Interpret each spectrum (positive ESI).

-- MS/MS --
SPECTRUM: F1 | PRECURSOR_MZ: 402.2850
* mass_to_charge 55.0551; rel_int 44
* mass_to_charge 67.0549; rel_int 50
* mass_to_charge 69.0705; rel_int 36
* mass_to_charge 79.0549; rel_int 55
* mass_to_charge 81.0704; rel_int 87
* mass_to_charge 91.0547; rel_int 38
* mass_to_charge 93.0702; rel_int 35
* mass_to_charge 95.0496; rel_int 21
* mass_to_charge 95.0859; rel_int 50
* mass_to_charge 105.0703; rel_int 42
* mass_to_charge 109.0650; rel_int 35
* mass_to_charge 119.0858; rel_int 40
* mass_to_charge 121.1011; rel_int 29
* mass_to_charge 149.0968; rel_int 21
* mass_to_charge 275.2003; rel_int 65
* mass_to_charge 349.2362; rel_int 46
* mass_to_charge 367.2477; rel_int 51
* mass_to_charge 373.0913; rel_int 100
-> Likely formula C21H36O6 ([M+NH4]+, ion C21H40NO6+). Confidence 0.94. CE 27.5.
Assigned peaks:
- m/z 55.0551 C4H7+
- m/z 67.0549 C5H7+
- m/z 69.0705 C5H9+
- m/z 79.0549 C6H7+
- m/z 81.0704 C6H9+
- m/z 91.0547 C7H7+
- m/z 93.0702 C7H9+
- m/z 95.0496 C6H7O+
- m/z 95.0859 C7H11+
- m/z 105.0703 C8H9+
- m/z 109.0650 C7H9O+
- m/z 119.0858 C9H11+
- m/z 121.1011 C9H13+
- m/z 149.0968 C10H13O+
- m/z 275.2003 C18H27O2+ (C3H13NO4 lost)
- m/z 367.2477 C21H35O5+ (H2O + NH3 lost)

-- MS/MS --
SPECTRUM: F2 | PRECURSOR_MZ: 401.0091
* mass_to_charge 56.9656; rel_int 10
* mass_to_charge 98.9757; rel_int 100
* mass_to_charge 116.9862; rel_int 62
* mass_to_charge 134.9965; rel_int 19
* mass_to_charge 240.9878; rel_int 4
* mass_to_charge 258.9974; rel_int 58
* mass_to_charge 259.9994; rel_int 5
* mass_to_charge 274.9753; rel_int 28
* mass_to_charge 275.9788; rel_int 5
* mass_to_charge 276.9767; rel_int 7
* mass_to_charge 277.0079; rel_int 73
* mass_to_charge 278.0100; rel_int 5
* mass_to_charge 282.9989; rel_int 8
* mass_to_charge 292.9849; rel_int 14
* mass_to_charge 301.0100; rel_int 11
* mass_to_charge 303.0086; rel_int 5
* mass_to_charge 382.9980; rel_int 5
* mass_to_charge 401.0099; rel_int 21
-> Likely calcium adduct ion: CaC13H15NO9S+. Confidence 0.72. CE 27.5.

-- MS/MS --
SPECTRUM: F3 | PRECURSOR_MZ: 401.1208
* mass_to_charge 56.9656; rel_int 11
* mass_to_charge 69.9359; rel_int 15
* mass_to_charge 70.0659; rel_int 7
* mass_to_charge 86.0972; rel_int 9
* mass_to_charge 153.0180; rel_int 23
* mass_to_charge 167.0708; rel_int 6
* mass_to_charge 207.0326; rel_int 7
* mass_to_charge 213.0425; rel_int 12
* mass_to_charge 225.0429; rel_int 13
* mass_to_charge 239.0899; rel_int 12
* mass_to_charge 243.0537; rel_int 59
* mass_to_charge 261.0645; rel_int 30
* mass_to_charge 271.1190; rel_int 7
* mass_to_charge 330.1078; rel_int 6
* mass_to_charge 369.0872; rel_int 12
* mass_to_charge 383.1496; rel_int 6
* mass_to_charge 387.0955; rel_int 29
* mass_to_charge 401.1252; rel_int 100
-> Low-mass fragments fit 167.0708 C9H11O3+, 86.0972 C5H12N+. Commonly read as 86.0972 (leucine or isoleucine immonium), though other structures fit. CE 27.5.

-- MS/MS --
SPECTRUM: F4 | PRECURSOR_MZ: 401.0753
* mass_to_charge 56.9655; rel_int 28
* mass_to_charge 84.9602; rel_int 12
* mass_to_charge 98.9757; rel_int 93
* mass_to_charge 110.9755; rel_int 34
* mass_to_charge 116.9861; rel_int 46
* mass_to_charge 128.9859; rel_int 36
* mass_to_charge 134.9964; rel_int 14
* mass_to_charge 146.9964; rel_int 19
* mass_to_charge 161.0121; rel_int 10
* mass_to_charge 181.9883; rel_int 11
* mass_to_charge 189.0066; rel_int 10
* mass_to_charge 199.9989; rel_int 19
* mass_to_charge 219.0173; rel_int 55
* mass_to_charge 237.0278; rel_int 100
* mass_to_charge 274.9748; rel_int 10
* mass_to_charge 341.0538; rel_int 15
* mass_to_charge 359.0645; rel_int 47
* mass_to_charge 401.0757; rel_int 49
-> Likely calcium adduct ion: CaC15H21O10+. Confidence 0.75. CE 27.5.

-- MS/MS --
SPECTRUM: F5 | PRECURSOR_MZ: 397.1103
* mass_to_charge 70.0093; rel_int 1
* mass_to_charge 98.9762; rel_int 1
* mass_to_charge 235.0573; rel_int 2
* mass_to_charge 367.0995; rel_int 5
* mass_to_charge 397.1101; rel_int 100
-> Likely formula C16H22O10 ([M+Na]+, ion C16H22NaO10+). Confidence 0.83. CE 27.5.
Assigned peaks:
- m/z 235.0573 C10H12NaO5+ (C6H10O5 lost)
- m/z 367.0995 C15H20NaO9+ (CH2O lost)
- m/z 397.1101 C16H22NaO10+ precursor
Ranked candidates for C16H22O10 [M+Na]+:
- Geniposidic acid, O=C(O)C1=COC(OC2OC(CO)C(O)C(O)C2O)C2C(CO)=CCC12 37%
- other 63%

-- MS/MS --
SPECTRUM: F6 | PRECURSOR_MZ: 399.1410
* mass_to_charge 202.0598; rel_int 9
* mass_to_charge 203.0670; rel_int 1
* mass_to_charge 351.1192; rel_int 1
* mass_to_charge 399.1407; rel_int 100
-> Likely formula C20H24O7 ([M+Na]+, ion C20H24NaO7+). Confidence 0.72. CE 27.5.
Assigned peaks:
- m/z 202.0598 C10H11NaO3+•
- m/z 399.1407 C20H24NaO7+ precursor
Ranked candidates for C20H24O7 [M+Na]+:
- COc1cc(C(O)C(CO)Oc2ccc(C=CCO)cc2OC)ccc1O 9%
- CC=Cc1cc(O)c(OC(C)C(O)c2cc(O)c(O)c(OC)c2)c(OC)c1 (in silico) 7%
- other 84%

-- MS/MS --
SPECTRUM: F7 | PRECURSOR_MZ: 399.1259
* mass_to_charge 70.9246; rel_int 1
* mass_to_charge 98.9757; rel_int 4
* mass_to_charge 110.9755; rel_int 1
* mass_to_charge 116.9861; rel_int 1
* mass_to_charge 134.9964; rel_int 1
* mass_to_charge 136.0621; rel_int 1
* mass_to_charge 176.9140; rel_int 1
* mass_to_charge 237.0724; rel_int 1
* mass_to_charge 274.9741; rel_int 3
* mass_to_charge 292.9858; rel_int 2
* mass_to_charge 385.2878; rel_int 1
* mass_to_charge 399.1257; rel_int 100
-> Mass differences fit C6H10O5 to 237.0724. Low-mass fragments fit 136.0621 C5H6N5+. Commonly read as 136.0621 (protonated adenine), though other structures fit. CE 27.5.

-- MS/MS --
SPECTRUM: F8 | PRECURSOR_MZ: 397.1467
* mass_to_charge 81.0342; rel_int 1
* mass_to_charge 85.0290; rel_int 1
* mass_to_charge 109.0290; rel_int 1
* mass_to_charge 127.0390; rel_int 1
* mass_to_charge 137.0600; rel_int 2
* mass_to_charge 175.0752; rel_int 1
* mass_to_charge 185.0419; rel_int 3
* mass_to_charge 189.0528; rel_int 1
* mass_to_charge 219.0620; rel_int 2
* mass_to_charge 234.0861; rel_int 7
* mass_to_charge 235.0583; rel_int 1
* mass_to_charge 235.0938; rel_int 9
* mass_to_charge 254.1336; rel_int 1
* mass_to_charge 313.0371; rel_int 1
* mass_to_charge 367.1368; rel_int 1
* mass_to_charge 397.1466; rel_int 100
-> [M+Na]+ of C17H26O9; a weak lead is Dihydrosyringin, COc1cc(CCCO)cc(OC)c1OC1OC(CO)C(O)C(O)C1O or something close to it. Likely class: Organooxygen compounds. Confidence 0.52. CE 27.5.
Assigned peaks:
- m/z 81.0342 C5H5O+
- m/z 85.0290 C4H5O2+
- m/z 109.0290 C6H5O2+
- m/z 127.0390 C6H7O3+
- m/z 137.0600 C8H9O2+
- m/z 175.0752 C11H11O2+
- m/z 185.0419 C6H10NaO5+
- m/z 189.0528 C9H10NaO3+
- m/z 234.0861 C11H15NaO4+•
- m/z 235.0583 C10H12NaO5+ (C7H14O4 lost)
- m/z 235.0938 C11H16NaO4+ (C6H10O5 lost)
- m/z 367.1368 C16H24NaO8+ (CH2O lost)
- m/z 397.1466 C17H26NaO9+ precursor
Ranked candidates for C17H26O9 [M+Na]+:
- Dihydrosyringin, COc1cc(CCCO)cc(OC)c1OC1OC(CO)C(O)C(O)C1O 52%
- other 48%

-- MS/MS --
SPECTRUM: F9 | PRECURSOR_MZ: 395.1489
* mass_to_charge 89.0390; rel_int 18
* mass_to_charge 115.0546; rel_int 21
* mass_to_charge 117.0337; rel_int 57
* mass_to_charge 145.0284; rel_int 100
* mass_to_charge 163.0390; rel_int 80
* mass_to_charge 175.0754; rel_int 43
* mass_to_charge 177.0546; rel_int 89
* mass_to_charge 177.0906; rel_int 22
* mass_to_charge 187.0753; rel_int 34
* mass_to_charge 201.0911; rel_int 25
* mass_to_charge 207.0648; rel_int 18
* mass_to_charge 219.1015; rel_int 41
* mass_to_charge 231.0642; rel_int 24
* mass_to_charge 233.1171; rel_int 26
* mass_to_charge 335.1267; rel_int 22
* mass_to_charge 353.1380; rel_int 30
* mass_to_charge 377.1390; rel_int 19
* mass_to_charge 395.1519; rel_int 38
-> Tentative composition C23H23O6+. Confidence 0.54. CE 27.5.
Assigned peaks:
- m/z 89.0390 C7H5+
- m/z 115.0546 C9H7+
- m/z 117.0337 C8H5O+
- m/z 145.0284 C9H5O2+
- m/z 163.0390 C9H7O3+
- m/z 175.0754 C11H11O2+
- m/z 177.0546 C10H9O3+
- m/z 177.0906 C11H13O2+
- m/z 187.0753 C12H11O2+
- m/z 201.0911 C13H13O2+ (C10H10O4 lost)
- m/z 207.0648 C11H11O4+ (C12H12O2 lost)
- m/z 219.1015 C13H15O3+ (C10H8O3 lost)
- m/z 233.1171 C14H17O3+ (C9H6O3 lost)
- m/z 353.1380 C21H21O5+ (C2H2O lost)
- m/z 377.1390 C23H21O5+ (H2O lost)
- m/z 395.1519 C23H23O6+ precursor
Ranked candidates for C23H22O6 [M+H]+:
- C=CCOc1cc(C=CC(=O)CC(=O)C=Cc2ccc(O)c(OC)c2)ccc1O 25%
- C=CCOc1ccc(C=CC(=O)CC(=O)C=Cc2ccc(O)c(O)c2)cc1OC (in silico) 3%
- other 72%

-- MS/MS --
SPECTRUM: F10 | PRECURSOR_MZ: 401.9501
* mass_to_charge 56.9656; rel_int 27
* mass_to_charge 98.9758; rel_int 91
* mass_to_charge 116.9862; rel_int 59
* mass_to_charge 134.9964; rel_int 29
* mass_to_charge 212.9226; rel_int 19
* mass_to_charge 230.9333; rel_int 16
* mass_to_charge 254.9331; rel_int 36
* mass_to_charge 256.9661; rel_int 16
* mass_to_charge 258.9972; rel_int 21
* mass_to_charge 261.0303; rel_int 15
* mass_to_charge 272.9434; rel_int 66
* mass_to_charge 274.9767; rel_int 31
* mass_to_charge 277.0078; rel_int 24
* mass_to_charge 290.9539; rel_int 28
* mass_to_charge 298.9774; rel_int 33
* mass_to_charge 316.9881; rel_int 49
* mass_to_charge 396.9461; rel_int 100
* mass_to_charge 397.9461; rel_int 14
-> Likely inorganic or metal-containing ion. Confidence 0.65. CE 27.5.

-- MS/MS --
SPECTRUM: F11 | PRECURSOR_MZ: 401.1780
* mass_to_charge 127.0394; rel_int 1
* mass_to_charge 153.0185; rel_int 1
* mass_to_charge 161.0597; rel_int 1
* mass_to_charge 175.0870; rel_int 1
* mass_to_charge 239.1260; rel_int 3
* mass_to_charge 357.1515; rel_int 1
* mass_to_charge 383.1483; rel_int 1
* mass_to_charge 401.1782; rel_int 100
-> Mass differences fit C6H10O5 to 239.1260. Formula candidates: C17H30NaO9+ (77% of fragment height). If right, neutral C17H30O9, [M+Na]+. Under C17H30NaO9+: fragment formulas: 357.1515 C15H26NaO8+, 239.1260 C11H20NaO4+, 161.0597 C10H9O2+, 153.0185 C7H5O4+, 127.0394 C6H7O3+. CE 27.5.

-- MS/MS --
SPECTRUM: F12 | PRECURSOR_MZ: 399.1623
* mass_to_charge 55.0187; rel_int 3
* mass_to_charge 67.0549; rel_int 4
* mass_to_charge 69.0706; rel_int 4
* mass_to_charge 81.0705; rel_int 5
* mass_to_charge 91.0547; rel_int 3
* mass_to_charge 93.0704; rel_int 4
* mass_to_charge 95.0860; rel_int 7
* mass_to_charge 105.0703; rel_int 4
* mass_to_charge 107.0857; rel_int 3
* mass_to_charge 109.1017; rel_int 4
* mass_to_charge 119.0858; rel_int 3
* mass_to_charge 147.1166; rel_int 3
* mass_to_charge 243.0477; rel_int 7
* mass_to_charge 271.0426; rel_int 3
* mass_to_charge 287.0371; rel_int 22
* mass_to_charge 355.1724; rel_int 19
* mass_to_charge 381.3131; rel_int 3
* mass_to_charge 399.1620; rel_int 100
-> Mass differences fit CO2 to 355.1724. Low-mass fragments fit 147.1166 C11H15+, 119.0858 C9H11+, 109.1017 C8H13+, 107.0857 C8H11+, 105.0703 C8H9+, 95.0860 C7H11+, 93.0704 C7H9+, 91.0547 C7H7+, 81.0705 C6H9+, 69.0706 C5H9+, 67.0549 C5H7+. Formula candidates: C17H28NaO9+ (92% of fragment height). CE 27.5.

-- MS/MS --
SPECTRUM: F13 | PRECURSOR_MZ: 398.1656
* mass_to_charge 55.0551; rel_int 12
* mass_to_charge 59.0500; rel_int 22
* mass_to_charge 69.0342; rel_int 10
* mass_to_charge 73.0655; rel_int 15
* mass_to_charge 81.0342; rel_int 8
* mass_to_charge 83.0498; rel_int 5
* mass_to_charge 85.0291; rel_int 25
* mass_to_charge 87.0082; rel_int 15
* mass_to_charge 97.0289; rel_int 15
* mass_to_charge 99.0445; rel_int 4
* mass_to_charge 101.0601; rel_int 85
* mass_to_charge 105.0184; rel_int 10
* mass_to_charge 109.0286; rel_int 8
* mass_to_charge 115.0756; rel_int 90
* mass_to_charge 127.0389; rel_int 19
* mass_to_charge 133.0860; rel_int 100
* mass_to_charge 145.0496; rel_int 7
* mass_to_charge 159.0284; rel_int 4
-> Formula candidates: C15H28NO11+ (86% of fragment height). Under C15H28NO11+: fragment formulas: 159.0284 C6H7O5+, 145.0496 C6H9O4+, 133.0860 C6H13O3+, 127.0389 C6H7O3+, 115.0756 C6H11O2+, 109.0286 C6H5O2+, 105.0184 C3H5O4+, 101.0601 C5H9O2+, 99.0445 C5H7O2+, 97.0289 C5H5O2+, 87.0082 C3H3O3+, 85.0291 C4H5O2+, 83.0498 C5H7O+, 81.0342 C5H5O+, 73.0655 C4H9O+, 69.0342 C4H5O+, 59.0500 C3H7O+, 55.0551 C4H7+. CE 27.5.

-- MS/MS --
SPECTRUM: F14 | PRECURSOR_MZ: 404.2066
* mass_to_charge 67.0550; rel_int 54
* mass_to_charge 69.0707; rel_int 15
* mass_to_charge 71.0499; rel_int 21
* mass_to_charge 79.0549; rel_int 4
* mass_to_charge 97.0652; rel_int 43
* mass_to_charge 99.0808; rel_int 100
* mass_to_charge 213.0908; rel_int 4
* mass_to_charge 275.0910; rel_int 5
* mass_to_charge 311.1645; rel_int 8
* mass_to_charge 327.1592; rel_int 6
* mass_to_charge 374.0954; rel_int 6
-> Tentative composition C22H30NO6+. Confidence 0.87. CE 27.5.
Assigned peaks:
- m/z 67.0550 C5H7+
- m/z 69.0707 C5H9+
- m/z 71.0499 C4H7O+
- m/z 79.0549 C6H7+
- m/z 97.0652 C6H9O+
- m/z 99.0808 C6H11O+
- m/z 213.0908 C14H13O2+ (C8H17NO4 lost)
- m/z 275.0910 C15H15O5+ (C7H15NO lost)
- m/z 311.1645 C20H23O3+ (C2H7NO3 lost)
- m/z 327.1592 C20H23O4+ (C2H7NO2 lost)

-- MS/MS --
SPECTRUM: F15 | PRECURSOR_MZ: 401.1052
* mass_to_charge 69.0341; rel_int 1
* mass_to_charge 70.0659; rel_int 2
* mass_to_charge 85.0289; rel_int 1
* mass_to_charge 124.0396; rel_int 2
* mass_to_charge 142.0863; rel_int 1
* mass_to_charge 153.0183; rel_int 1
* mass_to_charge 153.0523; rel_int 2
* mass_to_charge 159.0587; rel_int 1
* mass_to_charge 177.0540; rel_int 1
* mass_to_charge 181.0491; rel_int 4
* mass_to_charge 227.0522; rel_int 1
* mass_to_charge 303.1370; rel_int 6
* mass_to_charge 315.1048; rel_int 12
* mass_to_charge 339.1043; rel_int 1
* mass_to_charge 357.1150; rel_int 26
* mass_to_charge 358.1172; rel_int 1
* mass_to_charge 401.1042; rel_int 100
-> Tentative composition C15H22NaO11+. Confidence 0.58. CE 27.5.
Assigned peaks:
- m/z 69.0341 C4H5O+
- m/z 85.0289 C4H5O2+
- m/z 153.0183 C7H5O4+
- m/z 153.0523 C6H10NaO3+
- m/z 177.0540 C10H9O3+
- m/z 181.0491 C9H9O4+
- m/z 227.0522 C8H12NaO6+ (C7H10O5 lost)
- m/z 315.1048 C12H20NaO8+ (C3H2O3 lost)
- m/z 339.1043 C14H20NaO8+ (CH2O3 lost)
- m/z 357.1150 C14H22NaO9+ (CO2 lost)
- m/z 401.1042 C15H22NaO11+ precursor

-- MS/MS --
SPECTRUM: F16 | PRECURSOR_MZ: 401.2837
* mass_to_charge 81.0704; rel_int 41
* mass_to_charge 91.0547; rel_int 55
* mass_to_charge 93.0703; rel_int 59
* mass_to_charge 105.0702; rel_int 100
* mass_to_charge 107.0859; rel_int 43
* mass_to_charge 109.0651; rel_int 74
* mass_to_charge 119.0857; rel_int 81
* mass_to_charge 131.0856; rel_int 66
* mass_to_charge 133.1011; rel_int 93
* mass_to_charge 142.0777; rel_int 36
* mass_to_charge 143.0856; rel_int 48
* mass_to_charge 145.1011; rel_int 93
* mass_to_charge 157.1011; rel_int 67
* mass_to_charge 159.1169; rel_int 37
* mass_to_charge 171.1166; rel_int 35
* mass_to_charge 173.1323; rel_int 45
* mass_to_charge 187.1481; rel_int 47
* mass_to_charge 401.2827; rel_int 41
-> Formula candidates: C29H37O+ (100% of fragment height). Under C29H37O+: fragment formulas: 187.1481 C14H19+, 173.1323 C13H17+, 171.1166 C13H15+, 159.1169 C12H15+, 157.1011 C12H13+, 145.1011 C11H13+, 143.0856 C11H11+, 133.1011 C10H13+, 131.0856 C10H11+, 119.0857 C9H11+, 109.0651 C7H9O+, 107.0859 C8H11+, 105.0702 C8H9+, 93.0703 C7H9+, 91.0547 C7H7+, 81.0704 C6H9+. CE 27.5.

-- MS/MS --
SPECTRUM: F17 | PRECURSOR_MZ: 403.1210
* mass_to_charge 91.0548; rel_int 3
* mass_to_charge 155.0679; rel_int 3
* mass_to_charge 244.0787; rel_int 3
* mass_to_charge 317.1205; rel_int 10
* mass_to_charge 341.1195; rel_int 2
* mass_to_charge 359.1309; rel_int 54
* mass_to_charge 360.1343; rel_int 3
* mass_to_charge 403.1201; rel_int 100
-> Likely formula C15H24O11 ([M+Na]+, ion C15H24NaO11+). Confidence 0.83. CE 27.5.
Assigned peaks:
- m/z 91.0548 C7H7+
- m/z 155.0679 C6H12NaO3+
- m/z 317.1205 C12H22NaO8+ (C3H2O3 lost)
- m/z 359.1309 C14H24NaO9+ (CO2 lost)
- m/z 403.1201 C15H24NaO11+ precursor

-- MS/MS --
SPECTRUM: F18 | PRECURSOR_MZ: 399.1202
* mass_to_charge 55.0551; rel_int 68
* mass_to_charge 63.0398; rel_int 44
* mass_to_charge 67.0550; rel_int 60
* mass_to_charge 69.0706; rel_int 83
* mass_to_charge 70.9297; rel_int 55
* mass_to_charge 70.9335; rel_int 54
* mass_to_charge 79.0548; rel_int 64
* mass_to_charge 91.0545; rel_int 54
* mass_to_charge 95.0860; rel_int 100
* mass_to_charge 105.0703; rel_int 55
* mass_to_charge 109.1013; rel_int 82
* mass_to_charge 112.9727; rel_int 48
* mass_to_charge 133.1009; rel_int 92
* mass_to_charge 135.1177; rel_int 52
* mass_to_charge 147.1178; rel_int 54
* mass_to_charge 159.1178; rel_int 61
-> [M+K]+ of C20H24O6; best candidate, uncertain: Triptolide, CC(C)C12OC1C1OC13C1(C)CCC4=C(COC4=O)C1CC1OC13C2O. Confidence 0.56. CE 27.5.
Assigned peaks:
- m/z 55.0551 C4H7+
- m/z 67.0550 C5H7+
- m/z 69.0706 C5H9+
- m/z 79.0548 C6H7+
- m/z 91.0545 C7H7+
- m/z 95.0860 C7H11+
- m/z 105.0703 C8H9+
- m/z 109.1013 C8H13+
- m/z 133.1009 C10H13+
- m/z 135.1177 C10H15+
- m/z 147.1178 C11H15+
- m/z 159.1178 C12H15+
Ranked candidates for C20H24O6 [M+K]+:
- Triptolide, CC(C)C12OC1C1OC13C1(C)CCC4=C(COC4=O)C1CC1OC13C2O 56%
- other 44%

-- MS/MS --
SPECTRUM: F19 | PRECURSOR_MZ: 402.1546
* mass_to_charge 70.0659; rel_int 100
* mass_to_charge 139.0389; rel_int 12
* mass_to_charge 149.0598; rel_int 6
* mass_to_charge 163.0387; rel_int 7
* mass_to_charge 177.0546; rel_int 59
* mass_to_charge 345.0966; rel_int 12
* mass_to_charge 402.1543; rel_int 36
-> Tentative composition C21H24NO7+. Confidence 0.65. CE 27.5.
Assigned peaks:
- m/z 70.0659 C4H8N+
- m/z 139.0389 C7H7O3+
- m/z 149.0598 C9H9O2+
- m/z 163.0387 C9H7O3+
- m/z 177.0546 C10H9O3+
- m/z 345.0966 C18H17O7+ (C3H7N lost)
- m/z 402.1543 C21H24NO7+ precursor
Ranked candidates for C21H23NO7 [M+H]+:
- Oc1cc(C2Oc3c(c(O)cc(O)c3C3CCN3C3CC3)CC2O)cc(O)c1O (in silico) 11%
- other 89%

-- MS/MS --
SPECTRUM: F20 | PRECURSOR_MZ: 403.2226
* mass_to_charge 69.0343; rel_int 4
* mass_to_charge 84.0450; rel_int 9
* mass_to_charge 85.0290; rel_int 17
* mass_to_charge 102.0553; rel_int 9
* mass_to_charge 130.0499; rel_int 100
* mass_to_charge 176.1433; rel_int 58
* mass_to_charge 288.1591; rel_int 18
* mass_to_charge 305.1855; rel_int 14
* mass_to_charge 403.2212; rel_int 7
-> Tentative composition C22H31N2O5+. Confidence 0.51. CE 27.5.
Assigned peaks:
- m/z 69.0343 C4H5O+
- m/z 84.0450 C4H6NO+
- m/z 85.0290 C4H5O2+
- m/z 102.0553 C4H8NO2+
- m/z 130.0499 C5H8NO3+
- m/z 176.1433 C12H18N+
- m/z 288.1591 C17H22NO3+ (C5H9NO2 lost)
- m/z 305.1855 C17H25N2O3+ (C5H6O2 lost)
- m/z 403.2212 C22H31N2O5+ precursor

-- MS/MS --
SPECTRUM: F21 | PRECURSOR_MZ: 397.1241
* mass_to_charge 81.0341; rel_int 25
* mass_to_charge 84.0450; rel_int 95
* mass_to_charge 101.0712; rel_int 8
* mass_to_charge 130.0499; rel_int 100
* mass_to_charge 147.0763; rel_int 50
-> Likely formula C17H20N2O9 ([M+H]+, ion C17H21N2O9+). Likely class: Carboxylic acids and derivatives. Confidence 0.72. CE 27.5.
Assigned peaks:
- m/z 81.0341 C5H5O+
- m/z 84.0450 C4H6NO+
- m/z 101.0712 C4H9N2O+
- m/z 130.0499 C5H8NO3+
- m/z 147.0763 C5H11N2O3+

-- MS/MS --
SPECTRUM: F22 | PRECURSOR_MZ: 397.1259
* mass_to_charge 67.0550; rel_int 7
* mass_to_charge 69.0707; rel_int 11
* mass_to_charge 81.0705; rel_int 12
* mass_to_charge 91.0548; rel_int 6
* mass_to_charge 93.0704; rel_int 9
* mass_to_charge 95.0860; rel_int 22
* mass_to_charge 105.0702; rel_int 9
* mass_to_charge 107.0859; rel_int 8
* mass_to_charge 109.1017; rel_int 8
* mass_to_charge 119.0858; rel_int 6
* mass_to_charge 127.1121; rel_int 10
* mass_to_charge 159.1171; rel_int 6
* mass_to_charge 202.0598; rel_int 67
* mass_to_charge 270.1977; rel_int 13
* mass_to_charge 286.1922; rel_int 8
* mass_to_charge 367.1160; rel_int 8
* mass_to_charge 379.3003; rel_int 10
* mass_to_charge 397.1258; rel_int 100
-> Tentative composition C20H22NaO7+. Confidence 0.90. CE 27.5.
Assigned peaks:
- m/z 67.0550 C5H7+
- m/z 69.0707 C5H9+
- m/z 81.0705 C6H9+
- m/z 91.0548 C7H7+
- m/z 93.0704 C7H9+
- m/z 95.0860 C7H11+
- m/z 105.0702 C8H9+
- m/z 107.0859 C8H11+
- m/z 109.1017 C8H13+
- m/z 119.0858 C9H11+
- m/z 127.1121 C8H15O+
- m/z 159.1171 C12H15+
- m/z 202.0598 C10H11NaO3+•
- m/z 367.1160 C19H20NaO6+ (CH2O lost)
- m/z 397.1258 C20H22NaO7+ precursor

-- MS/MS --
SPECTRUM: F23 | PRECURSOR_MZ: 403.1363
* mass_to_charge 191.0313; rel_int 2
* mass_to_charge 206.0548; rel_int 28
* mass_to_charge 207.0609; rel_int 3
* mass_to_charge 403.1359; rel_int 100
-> [M+Na]+ of C19H24O8; best candidate, uncertain: COc1cc(C(O)C(CO)Oc2c(OC)cc(CO)cc2OC)ccc1O. Likely class: Dibenzylbutane lignans. Confidence 0.56. CE 27.5.
Assigned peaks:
- m/z 191.0313 C8H8NaO4+
- m/z 206.0548 C9H11NaO4+•
- m/z 403.1359 C19H24NaO8+ precursor
Ranked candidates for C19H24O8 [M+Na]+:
- COc1cc(C(O)C(CO)Oc2c(OC)cc(CO)cc2OC)ccc1O 56%
- other 44%

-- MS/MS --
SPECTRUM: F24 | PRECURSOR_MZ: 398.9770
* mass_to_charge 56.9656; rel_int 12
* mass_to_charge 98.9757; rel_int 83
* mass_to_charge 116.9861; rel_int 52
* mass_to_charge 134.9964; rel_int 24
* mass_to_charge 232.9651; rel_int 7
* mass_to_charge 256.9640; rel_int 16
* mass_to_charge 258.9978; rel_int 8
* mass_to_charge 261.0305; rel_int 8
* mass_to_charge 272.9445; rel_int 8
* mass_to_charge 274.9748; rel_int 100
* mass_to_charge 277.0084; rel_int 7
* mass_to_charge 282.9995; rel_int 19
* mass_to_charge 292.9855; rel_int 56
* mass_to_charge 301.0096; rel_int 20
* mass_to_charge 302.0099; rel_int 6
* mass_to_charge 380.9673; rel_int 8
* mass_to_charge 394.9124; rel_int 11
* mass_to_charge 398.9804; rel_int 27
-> Likely inorganic or metal-containing ion. Confidence 0.80. CE 27.5.

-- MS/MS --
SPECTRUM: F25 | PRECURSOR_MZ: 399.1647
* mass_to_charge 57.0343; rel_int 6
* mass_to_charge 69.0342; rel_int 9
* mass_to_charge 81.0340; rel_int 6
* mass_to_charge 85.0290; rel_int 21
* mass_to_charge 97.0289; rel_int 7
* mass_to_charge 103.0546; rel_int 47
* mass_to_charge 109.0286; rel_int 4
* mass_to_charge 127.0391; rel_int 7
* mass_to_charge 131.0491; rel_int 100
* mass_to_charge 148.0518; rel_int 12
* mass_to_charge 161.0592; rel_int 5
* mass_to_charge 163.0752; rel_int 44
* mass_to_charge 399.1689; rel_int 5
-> [M+H-H2O]+ of C19H28O10; a weak lead is COc1cc(C=CCO)ccc1OC(CO)COC1OC(CO)C(O)C(O)C1O or something close to it. Confidence 0.50. CE 27.5.
Assigned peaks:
- m/z 57.0343 C3H5O+
- m/z 69.0342 C4H5O+
- m/z 81.0340 C5H5O+
- m/z 85.0290 C4H5O2+
- m/z 97.0289 C5H5O2+
- m/z 103.0546 C8H7+
- m/z 109.0286 C6H5O2+
- m/z 127.0391 C6H7O3+
- m/z 131.0491 C9H7O+
- m/z 148.0518 C9H8O2+•
- m/z 161.0592 C10H9O2+
- m/z 163.0752 C10H11O2+
- m/z 399.1689 C19H27O9+ precursor
Ranked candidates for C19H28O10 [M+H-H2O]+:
- COc1cc(C=CCO)ccc1OC(CO)COC1OC(CO)C(O)C(O)C1O 14%
- COc1cc(C=CCOC(CO)COC2OC(CO)C(O)C(O)C2O)ccc1O 4%
- other 82%

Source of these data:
Source given for the study: Stachyurus yunnanensis
Mass spectrometer: Q Exactive
Project: Reference metabolome of Stachyurus yunnanensis, several tissues, redundant spectra removed
